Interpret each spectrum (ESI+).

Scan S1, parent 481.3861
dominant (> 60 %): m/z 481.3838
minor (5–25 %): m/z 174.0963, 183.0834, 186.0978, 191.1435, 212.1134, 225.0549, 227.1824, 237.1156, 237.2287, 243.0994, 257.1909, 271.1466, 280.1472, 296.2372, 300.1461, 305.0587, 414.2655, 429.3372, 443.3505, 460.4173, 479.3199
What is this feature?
Tentative composition C27H54NaO5+. This ion alone may not settle the call. Much of the strong signal is not assigned to this ion. It comes off at 8.6 min.

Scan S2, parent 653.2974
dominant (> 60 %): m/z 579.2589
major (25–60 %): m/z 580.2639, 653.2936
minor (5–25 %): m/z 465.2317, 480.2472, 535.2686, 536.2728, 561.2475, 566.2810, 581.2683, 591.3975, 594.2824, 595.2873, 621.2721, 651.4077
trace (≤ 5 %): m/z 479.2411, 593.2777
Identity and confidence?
Ion C37H41N4O7+, likely [M+H]+ of C37H40N4O7; structure open. Confidence 0.76. It comes off at 9.2 min.
Ranked candidates for C37H40N4O7 [M+H]+: C=Cc1c2[nH]c(c1C)C=C1N=C(C(=C(O)C(=O)OC)C3=NC(=CC4=NC(=C2)C(C)=C4CC)C(C)=C3C(=O)OC)C(CCC(=O)OC)C1C, p=0.13 | none of these, p=0.87
Annotated peaks: m/z 479.2411 C29H35O6+ | m/z 480.2472 C27H34N3O5+ | m/z 561.2475 C34H33N4O4+ loss of C3H8O3 | m/z 579.2589 C34H35N4O5+ loss of C3H6O2 | m/z 593.2777 C35H37N4O5+ loss of C2H4O2 | m/z 621.2721 C36H37N4O6+ loss of CH4O | m/z 653.2936 C37H41N4O7+ (precursor)

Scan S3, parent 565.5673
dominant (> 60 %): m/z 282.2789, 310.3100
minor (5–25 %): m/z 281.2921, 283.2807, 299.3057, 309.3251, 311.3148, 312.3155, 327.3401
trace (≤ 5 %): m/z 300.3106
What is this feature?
Likely N-[2-(hexadecanoylamino)ethyl]octadecanamide, CCCCCCCCCCCCCCCCCC(=O)NCCNC(=O)CCCCCCCCCCCCCCC or a close isomer (C36H72N2O2, [M+H]+). Class: Fatty Acyls. A better scan would help confirm this. Confidence 0.74. It comes off at 9.5 min.
Ranked candidates for C36H72N2O2 [M+H]+: N-[2-(hexadecanoylamino)ethyl]octadecanamide, CCCCCCCCCCCCCCCCCC(=O)NCCNC(=O)CCCCCCCCCCCCCCC, p=0.74 | none of these, p=0.26
Annotated peaks: m/z 282.2789 C18H36NO+ | m/z 299.3057 C18H39N2O+ | m/z 309.3251 C20H41N2+ | m/z 310.3100 C20H40NO+

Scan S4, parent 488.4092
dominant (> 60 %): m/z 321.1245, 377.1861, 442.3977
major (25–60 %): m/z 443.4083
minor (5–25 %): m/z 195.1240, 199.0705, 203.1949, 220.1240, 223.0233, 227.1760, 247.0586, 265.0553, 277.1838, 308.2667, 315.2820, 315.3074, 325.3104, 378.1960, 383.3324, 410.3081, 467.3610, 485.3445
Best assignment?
Tentative composition C31H54NO3+. A better scan would help confirm this. Much of the strong signal is not assigned to this ion. It comes off at 8.8 min.

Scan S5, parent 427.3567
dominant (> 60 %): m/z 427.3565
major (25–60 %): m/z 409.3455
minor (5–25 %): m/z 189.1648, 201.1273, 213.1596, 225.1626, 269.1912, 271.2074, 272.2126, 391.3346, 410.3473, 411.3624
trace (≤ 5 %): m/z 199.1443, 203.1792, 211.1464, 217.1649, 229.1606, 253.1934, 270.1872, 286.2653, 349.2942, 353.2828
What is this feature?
Composition C29H47O2+; not identified further. It comes off at 9.3 min.

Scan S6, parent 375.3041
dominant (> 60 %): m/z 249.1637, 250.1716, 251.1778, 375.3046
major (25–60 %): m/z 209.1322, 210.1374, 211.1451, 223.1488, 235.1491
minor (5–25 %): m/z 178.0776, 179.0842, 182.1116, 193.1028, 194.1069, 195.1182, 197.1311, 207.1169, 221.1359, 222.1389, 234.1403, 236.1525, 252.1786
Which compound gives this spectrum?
Tentative composition C28H39+. A better scan would help confirm this. Confidence 0.76. It comes off at 8.7 min.
Annotated peaks: m/z 207.1169 C16H15+ | m/z 209.1322 C16H17+ | m/z 223.1488 C17H19+ | m/z 234.1403 C18H18+• | m/z 235.1491 C18H19+ | m/z 249.1637 C19H21+ | m/z 250.1716 C19H22+• | m/z 375.3046 C28H39+ (precursor)

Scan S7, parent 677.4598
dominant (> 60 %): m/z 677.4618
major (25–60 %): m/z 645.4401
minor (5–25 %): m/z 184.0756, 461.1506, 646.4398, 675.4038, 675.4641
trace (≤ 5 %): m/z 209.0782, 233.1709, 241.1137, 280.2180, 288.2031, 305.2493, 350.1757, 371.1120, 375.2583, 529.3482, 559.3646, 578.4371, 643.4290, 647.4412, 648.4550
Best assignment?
Tentative composition C37H66NaO9+. A better scan would help confirm this. It comes off at 8.9 min.

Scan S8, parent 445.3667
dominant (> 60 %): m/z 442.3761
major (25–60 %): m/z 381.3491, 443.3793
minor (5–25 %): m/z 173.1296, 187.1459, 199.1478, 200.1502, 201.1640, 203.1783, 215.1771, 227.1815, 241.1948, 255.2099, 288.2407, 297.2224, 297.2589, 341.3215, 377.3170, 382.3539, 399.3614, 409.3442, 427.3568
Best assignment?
Tentative composition C29H49O3+. Much of the strong signal is not assigned to this ion. It comes off at 8.9 min.

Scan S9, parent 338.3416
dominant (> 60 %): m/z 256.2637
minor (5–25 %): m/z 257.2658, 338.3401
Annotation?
Likely N-cyclohexylhexadecanamide, CCCCCCCCCCCCCCCC(=O)NC1CCCCC1 or a close isomer (C22H43NO, [M+H]+). Class: Fatty Acyls. Confidence 0.74. It comes off at 9.1 min.
Ranked candidates for C22H43NO [M+H]+: N-cyclohexylhexadecanamide, CCCCCCCCCCCCCCCC(=O)NC1CCCCC1, p=0.74 | none of these, p=0.26
Annotated peaks: m/z 256.2637 C16H34NO+ loss of C6H10 | m/z 338.3401 C22H44NO+ (precursor)

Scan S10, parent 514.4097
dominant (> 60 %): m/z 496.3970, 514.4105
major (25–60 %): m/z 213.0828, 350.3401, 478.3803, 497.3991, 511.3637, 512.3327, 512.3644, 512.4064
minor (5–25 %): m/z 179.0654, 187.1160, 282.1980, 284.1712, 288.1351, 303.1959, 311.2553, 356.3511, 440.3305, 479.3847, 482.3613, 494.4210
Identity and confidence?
Tentative composition C29H56NO6+. Much of the strong signal is not assigned to this ion. It comes off at 8.8 min.

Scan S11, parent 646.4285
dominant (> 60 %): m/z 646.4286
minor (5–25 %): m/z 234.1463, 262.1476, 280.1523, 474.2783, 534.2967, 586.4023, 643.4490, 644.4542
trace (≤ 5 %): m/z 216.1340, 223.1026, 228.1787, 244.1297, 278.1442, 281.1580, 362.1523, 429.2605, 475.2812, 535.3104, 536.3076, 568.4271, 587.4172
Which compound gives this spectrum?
Tentative composition C35H61NNaO8+. A better scan would help confirm this. It comes off at 9.1 min.

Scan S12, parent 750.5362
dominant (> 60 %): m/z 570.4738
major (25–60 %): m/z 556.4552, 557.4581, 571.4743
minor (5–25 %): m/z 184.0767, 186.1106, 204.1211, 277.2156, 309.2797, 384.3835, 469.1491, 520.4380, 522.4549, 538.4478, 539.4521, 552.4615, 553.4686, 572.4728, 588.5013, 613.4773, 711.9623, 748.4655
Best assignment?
Precursor loses C6H12O6 to 570.4738. Formula: undetermined. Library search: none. It comes off at 8.8 min.

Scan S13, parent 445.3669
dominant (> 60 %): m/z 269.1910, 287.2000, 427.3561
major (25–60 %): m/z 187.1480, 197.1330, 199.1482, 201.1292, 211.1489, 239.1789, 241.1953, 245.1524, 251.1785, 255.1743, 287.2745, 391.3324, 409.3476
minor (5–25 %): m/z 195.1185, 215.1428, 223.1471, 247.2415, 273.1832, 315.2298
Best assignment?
Composition C29H49O3+; not identified further. It comes off at 9.1 min.

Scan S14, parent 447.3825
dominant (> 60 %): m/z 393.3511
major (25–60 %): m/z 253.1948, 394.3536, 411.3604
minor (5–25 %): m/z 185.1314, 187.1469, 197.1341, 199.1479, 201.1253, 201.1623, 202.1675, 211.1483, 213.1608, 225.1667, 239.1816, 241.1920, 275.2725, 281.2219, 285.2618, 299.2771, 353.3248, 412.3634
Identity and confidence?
Composition C29H51O3+; not identified further. A better scan would help confirm this. Confidence 0.94. It comes off at 9.6 min.
Ranked candidates: CC(CCC(C)C1C(O)CC2C3CCC4CC(O)CCC4(C)C3CC(O)C21C)C1CC1C as [M+H]+, p=0.09 | 3,7,16-Trihydroxystigmast-5-ene, CCC(CCC(C)C1C(O)CC2C3C(O)C=C4CC(O)CCC4(C)C3CCC21C)C(C)C as [M+H]+, p=0.05 | 24-ethyl-5alpha-cholest-25-en-3alpha,12alpha,16alpha-triol, C=C(C)C(CC)CCC(C)C1C(O)CC2C3CCC4CC(O)CCC4(C)C3CC(O)C21C as [M+H]+, p=0.04 | CC(CCC(C)(O)C1CCC2C3CCC4CC(O)CCC4(C)C3CC(O)C21C)C1CC1C as [M+H]+, p=0.04 | CCC(O)(CCC(C)C1CCC2C3C(O)CC4CC(O)CCC4(C)C3CC(O)C12C)C(C)C as [M+H-H2O]+, p=0.04 | none of these, p=0.74
Annotated peaks: m/z 185.1314 C14H17+ | m/z 199.1479 C15H19+ | m/z 211.1483 C16H19+ | m/z 275.2725 C20H35+ | m/z 393.3511 C29H45+ loss of 3 H2O | m/z 411.3604 C29H47O+ loss of 2 H2O

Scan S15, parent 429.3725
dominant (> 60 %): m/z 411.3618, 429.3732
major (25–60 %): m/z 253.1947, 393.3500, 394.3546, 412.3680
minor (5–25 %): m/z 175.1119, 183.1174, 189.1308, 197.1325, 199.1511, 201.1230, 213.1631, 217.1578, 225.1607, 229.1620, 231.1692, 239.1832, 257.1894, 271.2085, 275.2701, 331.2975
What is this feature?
Ion C29H49O2+, likely [M+H]+ of C29H48O2; structure open. Class: Steroids and steroid derivatives. Confidence 0.86. It comes off at 9.4 min.
Annotated peaks: m/z 175.1119 C12H15O+ | m/z 183.1174 C14H15+ | m/z 197.1325 C15H17+ | m/z 213.1631 C16H21+ | m/z 217.1578 C15H21O+ | m/z 257.1894 C18H25O+ | m/z 393.3500 C29H45+ loss of 2 H2O | m/z 411.3618 C29H47O+ loss of H2O | m/z 429.3732 C29H49O2+ (precursor)

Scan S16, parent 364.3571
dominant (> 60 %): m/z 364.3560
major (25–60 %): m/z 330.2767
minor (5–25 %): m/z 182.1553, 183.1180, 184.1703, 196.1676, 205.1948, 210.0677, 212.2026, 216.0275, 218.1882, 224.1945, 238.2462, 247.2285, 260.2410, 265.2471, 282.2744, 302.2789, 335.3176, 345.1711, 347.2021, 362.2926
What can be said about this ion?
Tentative composition C24H46NO+. A better scan would help confirm this. It comes off at 9.2 min.

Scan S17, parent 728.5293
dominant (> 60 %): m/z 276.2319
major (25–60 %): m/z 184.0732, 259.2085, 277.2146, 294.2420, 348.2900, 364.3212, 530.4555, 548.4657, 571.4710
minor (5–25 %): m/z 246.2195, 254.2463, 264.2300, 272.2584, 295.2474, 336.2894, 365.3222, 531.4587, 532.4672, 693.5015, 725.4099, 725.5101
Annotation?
Probably HexCer 34:3;O4, C40H73NO10, as [M+H]+. Confidence 0.78. It comes off at 8.6 min.
Annotated peaks: m/z 184.0732 C9H12O4+• | m/z 272.2584 C16H34NO2+ | m/z 276.2319 C18H30NO+ | m/z 277.2146 C18H29O2+ | m/z 294.2420 C18H32NO2+ | m/z 336.2894 C21H38NO2+ | m/z 348.2900 C22H38NO2+ | m/z 364.3212 C23H42NO2+ | m/z 530.4555 C34H60NO3+ | m/z 548.4657 C34H62NO4+ | m/z 571.4710 C37H63O4+

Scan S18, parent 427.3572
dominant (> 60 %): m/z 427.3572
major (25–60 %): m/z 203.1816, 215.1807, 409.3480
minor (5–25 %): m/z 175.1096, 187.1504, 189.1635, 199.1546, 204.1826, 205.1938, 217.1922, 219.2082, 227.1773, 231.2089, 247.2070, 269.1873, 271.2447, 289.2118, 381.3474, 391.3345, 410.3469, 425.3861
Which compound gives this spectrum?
Composition C29H47O2+; not identified further. It comes off at 9.1 min.

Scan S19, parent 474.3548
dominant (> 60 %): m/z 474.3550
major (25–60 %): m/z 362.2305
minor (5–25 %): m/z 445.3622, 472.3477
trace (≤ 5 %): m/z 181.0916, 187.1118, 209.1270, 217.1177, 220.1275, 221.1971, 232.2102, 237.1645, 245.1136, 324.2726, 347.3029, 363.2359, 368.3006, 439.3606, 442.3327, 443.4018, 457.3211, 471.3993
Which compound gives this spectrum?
Tentative composition C29H48NO4+. A better scan would help confirm this. Confidence 0.69. It comes off at 9.3 min.
Annotated peaks: m/z 187.1118 C13H15O+ | m/z 237.1645 C18H21+ | m/z 362.2305 C21H32NO4+ | m/z 442.3327 C28H44NO3+ loss of CH4O

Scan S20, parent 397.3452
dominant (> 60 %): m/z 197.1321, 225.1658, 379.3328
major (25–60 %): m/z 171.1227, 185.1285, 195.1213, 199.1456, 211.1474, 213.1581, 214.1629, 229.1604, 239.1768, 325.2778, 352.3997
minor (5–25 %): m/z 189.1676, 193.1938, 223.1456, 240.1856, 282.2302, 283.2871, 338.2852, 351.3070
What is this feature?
Tentative composition C28H45O+. It comes off at 9.1 min.

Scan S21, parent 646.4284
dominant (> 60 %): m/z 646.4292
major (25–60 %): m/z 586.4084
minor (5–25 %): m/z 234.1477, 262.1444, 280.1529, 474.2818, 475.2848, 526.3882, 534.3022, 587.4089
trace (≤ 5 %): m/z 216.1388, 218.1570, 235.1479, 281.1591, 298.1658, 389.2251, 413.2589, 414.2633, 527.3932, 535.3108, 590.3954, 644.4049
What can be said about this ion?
Tentative composition C35H61NNaO8+. Confidence 0.69. It comes off at 9.2 min.
Annotated peaks: m/z 216.1388 C14H18NO+ | m/z 234.1477 C14H20NO2+ | m/z 235.1479 C18H19+ | m/z 262.1444 C15H20NO3+ | m/z 298.1658 C15H24NO5+ | m/z 474.2818 C25H41NNaO6+ | m/z 534.3022 C27H45NNaO8+ | m/z 586.4084 C33H57NNaO6+ loss of C2H4O2 | m/z 646.4292 C35H61NNaO8+ (precursor)

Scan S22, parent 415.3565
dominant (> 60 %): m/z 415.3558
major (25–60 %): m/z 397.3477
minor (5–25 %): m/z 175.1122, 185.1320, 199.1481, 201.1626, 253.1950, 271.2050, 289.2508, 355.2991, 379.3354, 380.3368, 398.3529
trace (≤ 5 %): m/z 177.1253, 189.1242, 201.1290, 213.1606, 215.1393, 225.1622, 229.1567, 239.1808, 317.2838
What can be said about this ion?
Ion C28H47O2+, likely [M+H]+ of C28H46O2; structure open. Class: Steroids and steroid derivatives. Confidence 0.89. It comes off at 9.2 min.
Annotated peaks: m/z 175.1122 C12H15O+ | m/z 185.1320 C14H17+ | m/z 199.1481 C15H19+ | m/z 201.1626 C15H21+ | m/z 271.2050 C19H27O+ | m/z 317.2838 C22H37O+ loss of C6H10O | m/z 355.2991 C25H39O+ loss of C3H8O | m/z 379.3354 C28H43+ loss of 2 H2O | m/z 397.3477 C28H45O+ loss of H2O | m/z 415.3558 C28H47O2+ (precursor)

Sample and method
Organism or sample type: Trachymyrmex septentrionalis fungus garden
MS platform: maXis
Sample metadata: extract: dichloromethane/methanol; method: C18 reversed phase, ESI, maXis Q-TOF; material: fungus garden
Title: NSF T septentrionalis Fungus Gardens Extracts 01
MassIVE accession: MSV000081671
